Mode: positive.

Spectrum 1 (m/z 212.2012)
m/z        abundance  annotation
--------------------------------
170.1905   100        C11H24N+
86.0971    73         C5H12N+
212.2009   58         C13H26NO+ (precursor)
70.0659    52         C4H8N+
87.1004    49
97.1017    37         C7H13+
184.1530   30
71.0692    28
83.0862    28         C6H11+
60.0452    26         C2H6NO+
-> Ion C13H26NO+, likely [M+H]+ of C13H25NO; structure open. (p = 0.79). Observed at 0.2 min.
Ranked candidates for C13H25NO [M+H]+: N-undec-10-enylacetamide, C=CCCCCCCCCCNC(C)=O 0.43; other 0.57

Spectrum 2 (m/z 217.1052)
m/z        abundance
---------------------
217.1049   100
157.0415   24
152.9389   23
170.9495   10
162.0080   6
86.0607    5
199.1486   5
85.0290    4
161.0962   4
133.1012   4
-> By mass alone: 133.1012 C10H13+, 86.0607 C4H8NO+. Observed at 0.4 min.

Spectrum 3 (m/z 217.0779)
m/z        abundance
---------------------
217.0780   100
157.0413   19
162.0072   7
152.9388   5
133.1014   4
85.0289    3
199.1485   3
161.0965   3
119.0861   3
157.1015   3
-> By mass alone: 157.1015 C12H13+. Observed at 0.4 min.

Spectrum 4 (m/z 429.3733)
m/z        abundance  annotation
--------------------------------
429.3729   100        C29H49O2+ (precursor)
80.9485    25
411.3606   23
95.0860    22         C7H11+
81.0705    22         C6H9+
109.1017   15         C8H13+
309.6884   15
123.1170   13         C9H15+
393.3538   12         C29H45+
175.1117   10         C12H15O+
-> Best ion formula, uncertain: C29H49O2+. (p = 0.86). Observed at 0.5 min.

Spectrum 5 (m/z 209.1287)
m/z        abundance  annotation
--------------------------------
209.1299   100        C11H17N2O2+ (precursor)
181.1339   30         C10H17N2O+
153.1387   28         C9H17N2+
191.1430   20
151.1120   18         C10H15O+
84.9604    16
70.0659    12         C4H8N+
125.0717   11         C6H9N2O+
107.0859   10         C8H11+
59.0500    9          C3H7O+
-> Best ion formula, uncertain: C11H17N2O2+. (p = 0.54). Observed at 0.6 min.

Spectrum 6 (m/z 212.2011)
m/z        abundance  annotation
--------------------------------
170.1905   100        C11H24N+
86.0971    69         C5H12N+
212.2009   61         C13H26NO+ (precursor)
87.1003    49
70.0659    46         C4H8N+
97.1017    35         C7H13+
184.1529   30
83.0862    28         C6H11+
149.1327   27         C11H17+
71.0692    26
-> Ion C13H26NO+, likely [M+H]+ of C13H25NO; structure open. (p = 0.79). Observed at 0.6 min.
Ranked candidates for C13H25NO [M+H]+: N-undec-10-enylacetamide, C=CCCCCCCCCCNC(C)=O 0.43; other 0.57

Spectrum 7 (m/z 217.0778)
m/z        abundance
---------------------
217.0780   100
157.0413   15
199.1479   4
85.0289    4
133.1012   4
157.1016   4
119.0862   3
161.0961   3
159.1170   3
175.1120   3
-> By mass alone: 157.1016 C12H13+. Observed at 1.0 min.

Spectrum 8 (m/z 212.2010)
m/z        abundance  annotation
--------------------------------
170.1904   100        C11H24N+
86.0970    84         C5H12N+
70.0658    72         C4H8N+
212.2007   58         C13H26NO+ (precursor)
87.1003    57
97.1016    36         C7H13+
184.1528   35
71.0692    33
149.1326   28         C11H17+
60.0452    26         C2H6NO+
-> Ion C13H26NO+, likely [M+H]+ of C13H25NO; structure open. (p = 0.78). Observed at 1.0 min.
Ranked candidates for C13H25NO [M+H]+: N-undec-10-enylacetamide, C=CCCCCCCCCCNC(C)=O 0.43; other 0.57

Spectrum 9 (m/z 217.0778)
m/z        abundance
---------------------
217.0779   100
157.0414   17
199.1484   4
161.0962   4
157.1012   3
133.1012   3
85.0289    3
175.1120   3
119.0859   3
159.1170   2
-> Best ion formula, uncertain: C13H14OP+. Observed at 1.4 min.

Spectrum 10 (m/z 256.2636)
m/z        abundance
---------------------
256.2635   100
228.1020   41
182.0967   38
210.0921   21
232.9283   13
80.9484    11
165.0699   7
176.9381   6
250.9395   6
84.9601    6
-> Best ion formula, uncertain: C16H34NO+. The call may need more than this one scan. Some main peaks are unassigned, so the spectrum may be mixed. Observed at 1.5 min.

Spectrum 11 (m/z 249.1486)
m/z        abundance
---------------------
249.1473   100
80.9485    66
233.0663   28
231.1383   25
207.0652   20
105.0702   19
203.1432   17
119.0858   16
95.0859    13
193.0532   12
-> Precursor loses H2O to 231.1383, CH2O2 to 203.1432. By mass alone: 119.0858 C9H11+, 105.0702 C8H9+, 95.0859 C7H11+. Observed at 1.5 min.

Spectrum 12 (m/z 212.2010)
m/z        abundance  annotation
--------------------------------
170.1904   100        C11H24N+
86.0971    79         C5H12N+
70.0659    63         C4H8N+
87.1003    58
212.2010   57         C13H26NO+ (precursor)
97.1017    35         C7H13+
184.1529   35
71.0692    31
149.1326   27         C11H17+
83.0862    27         C6H11+
-> Ion C13H26NO+, likely [M+H]+ of C13H25NO; structure open. (p = 0.79). Observed at 1.6 min.
Ranked candidates for C13H25NO [M+H]+: N-undec-10-enylacetamide, C=CCCCCCCCCCNC(C)=O 0.43; other 0.57

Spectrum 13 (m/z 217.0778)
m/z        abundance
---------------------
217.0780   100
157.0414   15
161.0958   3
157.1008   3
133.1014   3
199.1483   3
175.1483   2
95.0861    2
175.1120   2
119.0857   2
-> Best ion formula, uncertain: C13H14OP+. Observed at 2.0 min.

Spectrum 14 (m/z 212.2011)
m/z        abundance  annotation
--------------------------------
170.1905   100        C11H24N+
86.0971    73         C5H12N+
212.2010   58         C13H26NO+ (precursor)
87.1004    56
70.0659    50         C4H8N+
97.1017    35         C7H13+
83.0862    27         C6H11+
71.0693    26
60.0452    26         C2H6NO+
184.1532   24
-> Ion C13H26NO+, likely [M+H]+ of C13H25NO; structure open. (p = 0.79). Observed at 2.2 min.
Ranked candidates for C13H25NO [M+H]+: N-undec-10-enylacetamide, C=CCCCCCCCCCNC(C)=O 0.43; other 0.57

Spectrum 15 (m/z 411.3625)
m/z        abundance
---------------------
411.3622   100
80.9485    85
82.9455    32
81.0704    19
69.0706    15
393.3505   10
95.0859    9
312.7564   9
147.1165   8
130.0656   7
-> Best ion formula, uncertain: C29H47O+. Another ion of the same compound would help confirm this. Observed at 2.7 min.

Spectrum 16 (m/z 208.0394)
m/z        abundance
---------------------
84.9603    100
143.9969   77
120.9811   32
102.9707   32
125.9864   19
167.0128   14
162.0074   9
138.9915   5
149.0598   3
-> Reads as calcium adduct ion (CaC7H10N3O2+). (p = 0.80). Observed at 3.7 min.

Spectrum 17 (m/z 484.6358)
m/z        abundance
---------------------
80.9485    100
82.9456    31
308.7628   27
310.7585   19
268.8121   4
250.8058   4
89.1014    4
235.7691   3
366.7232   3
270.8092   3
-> Likely inorganic or metal-containing ion. (p = 0.80). Observed at 4.5 min.

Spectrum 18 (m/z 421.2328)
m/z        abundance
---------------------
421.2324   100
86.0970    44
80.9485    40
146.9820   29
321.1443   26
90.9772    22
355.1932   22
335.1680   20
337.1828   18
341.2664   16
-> Precursor loses HPO3 to 341.2664. By mass alone: 86.0970 C5H12N+. Observed at 5.2 min.

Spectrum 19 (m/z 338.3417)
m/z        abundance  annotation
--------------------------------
338.3419   100        C22H44NO+ (precursor)
83.0862    52         C6H11+
97.1017    45         C7H13+
69.0706    45         C5H9+
321.3154   36         C22H41O+
95.0861    30         C7H11+
81.0705    30         C6H9+
57.0707    29         C4H9+
111.1173   28         C8H15+
71.0862    25         C5H11+
-> Ion C22H44NO+, likely [M+H]+ of C22H43NO; structure open. Likely class: Fatty Acyls. (p = 0.95). Observed at 5.3 min.

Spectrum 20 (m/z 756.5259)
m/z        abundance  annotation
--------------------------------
185.1174   100        C10H17O3+
125.0964   81         C8H13O+
107.0860   68         C8H11+
153.0912   50         C9H13O2+
167.1068   43         C10H15O2+
149.0963   42         C10H13O+
265.1798   28         C16H25O3+
123.0807   19         C8H11O+
207.1379   14         C13H19O2+
135.0808   14         C9H11O+
-> Ion C41H74NO11+, likely [M+NH4]+ of C41H70O11; structure open. (p = 0.98). Observed at 5.7 min.
Ranked candidates for C41H70O11 [M+NH4]+: COC1CC(CC2CCC(C)C(C(C)C(=O)O)O2)OC2(OC(C)(C3CCC(C)(C4OC(C5OC(CO)(OC)C(C)CC5C)CC4C)O3)CC2C)C1C 0.08; COCC1(O)OC(C2CC(C)C(C3(C)CCC(C4(C)CC(C)C5(OC(CC6CCC(C)C(C(C)C(=O)O)O6)CC(OC)C5C)O4)O3)O2)C(C)CC1C 0.04; COC(=O)C(C)C1OC(CC2CC(OC)C(C)C3(O2)OC(C)(C2CCC(C)(C4OC(C5OC(O)(CO)C(C)CC5C)CC4C)O2)CC3C)CCC1C (in silico) 0.04; COC1CC(CC(O)CCC(C)C=C(C)C(=O)O)OC2(OC(C)(C3CCC(C)(C4OC(C5OC(OC)(OC)C(C)CC5C)CC4C)O3)CC2C)C1C 0.04; other 0.80

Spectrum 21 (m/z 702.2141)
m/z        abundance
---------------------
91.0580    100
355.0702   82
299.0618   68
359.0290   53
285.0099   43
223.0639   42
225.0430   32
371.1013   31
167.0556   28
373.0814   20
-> Likely siloxane background ion. (p = 0.95). Observed at 5.7 min.

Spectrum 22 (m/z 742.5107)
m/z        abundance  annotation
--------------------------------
125.0963   100        C8H13O+
107.0859   79         C8H11+
149.0961   73         C10H13O+
167.1068   54         C10H15O2+
153.0912   48         C9H13O2+
123.0810   37         C8H11O+
171.1020   31         C9H15O3+
265.1793   29
207.1382   21         C13H19O2+
95.0860    19         C7H11+
-> [M+NH4]+ of C40H68O11; best candidate, uncertain: Nigericin, COC1CC(CC2CCC(C)C(C(C)C(=O)O)O2)OC2(OC(C)(C3CCC(C)(C4OC(C5OC(O)(CO)C(C)CC5C)CC4C)O3)CC2C)C1C. (p = 0.52). Observed at 5.8 min.
Ranked candidates for C40H68O11 [M+NH4]+: Nigericin, COC1CC(CC2CCC(C)C(C(C)C(=O)O)O2)OC2(OC(C)(C3CCC(C)(C4OC(C5OC(O)(CO)C(C)CC5C)CC4C)O3)CC2C)C1C 0.52; Abierixin, COC1CC(CC(O)CCC(C)C=C(C)C(=O)O)OC2(OC(C)(C3CCC(C)(C4OC(C5OC(O)(CO)C(C)CC5C)CC4C)O3)CC2C)C1C 0.12; CC1CC(C)C(O)(CO)OC1C1CC(C)C(C2(C)CCC(C3(C)CC(C)C4(OC(CC5CCC(C)C(C(C)C(=O)O)O5)CC(CO)C4C)O3)O2)O1 0.04; other 0.32

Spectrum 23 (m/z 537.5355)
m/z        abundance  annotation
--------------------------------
282.2793   100        C18H36NO+
281.2953   30         C18H37N2+
299.3059   22         C18H39N2O+
537.5347   5          C34H69N2O2+ (precursor)
-> [M+H]+ of C34H68N2O2; probably N-[2-(hexadecanoylamino)ethyl]hexadecanamide, CCCCCCCCCCCCCCCC(=O)NCCNC(=O)CCCCCCCCCCCCCCC or a near isomer. Likely class: Fatty Acyls. (p = 0.73). Observed at 5.8 min.
Ranked candidates for C34H68N2O2 [M+H]+: N-[2-(hexadecanoylamino)ethyl]hexadecanamide, CCCCCCCCCCCCCCCC(=O)NCCNC(=O)CCCCCCCCCCCCCCC 0.73; 2-hexyl-N-[2-(2-hexyldecanoylamino)ethyl]decanamide, CCCCCCCCC(CCCCCC)C(=O)NCCNC(=O)C(CCCCCC)CCCCCCCC 0.04; other 0.23

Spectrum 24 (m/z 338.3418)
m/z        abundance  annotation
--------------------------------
338.3416   100        C22H44NO+ (precursor)
83.0861    63         C6H11+
97.1016    58         C7H13+
69.0706    52         C5H9+
57.0707    40         C4H9+
95.0860    39         C7H11+
321.3150   37         C22H41O+
81.0705    35         C6H9+
303.3044   30         C22H39+
111.1171   30         C8H15+
-> Ion C22H44NO+, likely [M+H]+ of C22H43NO; structure open. Likely class: Fatty Acyls. (p = 0.96). Observed at 6.0 min.

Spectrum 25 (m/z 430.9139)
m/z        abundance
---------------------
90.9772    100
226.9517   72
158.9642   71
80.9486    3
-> Reads as salt cluster ion (C6H6O12Na7+). (p = 0.84). Observed at 6.2 min.

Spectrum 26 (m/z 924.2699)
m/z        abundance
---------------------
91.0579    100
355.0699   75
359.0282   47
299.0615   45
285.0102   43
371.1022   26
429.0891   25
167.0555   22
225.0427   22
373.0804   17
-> Likely siloxane background ion. (p = 0.95). Observed at 6.2 min.

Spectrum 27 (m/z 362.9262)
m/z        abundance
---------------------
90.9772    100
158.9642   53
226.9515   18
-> Likely inorganic or metal-containing ion. (p = 0.80). Observed at 6.3 min.

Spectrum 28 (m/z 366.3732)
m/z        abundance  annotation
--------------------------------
366.3733   100        C24H48NO+ (precursor)
97.1017    53         C7H13+
83.0862    49         C6H11+
69.0706    46         C5H9+
349.3469   39         C24H45O+
95.0861    38         C7H11+
57.0707    33         C4H9+
81.0705    32         C6H9+
71.0863    29         C5H11+
111.1172   28         C8H15+
-> Ion C24H48NO+, likely [M+H]+ of C24H47NO; structure open. Likely class: Fatty Acyls. (p = 0.95). Observed at 6.3 min.

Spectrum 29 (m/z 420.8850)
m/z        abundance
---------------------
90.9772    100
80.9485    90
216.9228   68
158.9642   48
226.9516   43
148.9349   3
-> Likely inorganic or metal-containing ion. (p = 0.80). Observed at 6.3 min.

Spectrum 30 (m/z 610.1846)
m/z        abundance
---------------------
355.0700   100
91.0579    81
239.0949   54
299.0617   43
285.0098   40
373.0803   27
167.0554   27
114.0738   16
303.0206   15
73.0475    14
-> Likely siloxane background ion. (p = 0.95). Observed at 6.4 min.

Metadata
Acquired on: Q Exactive
Material: phenylalanine-conjugated bile acid standard
Run type: standard
Study: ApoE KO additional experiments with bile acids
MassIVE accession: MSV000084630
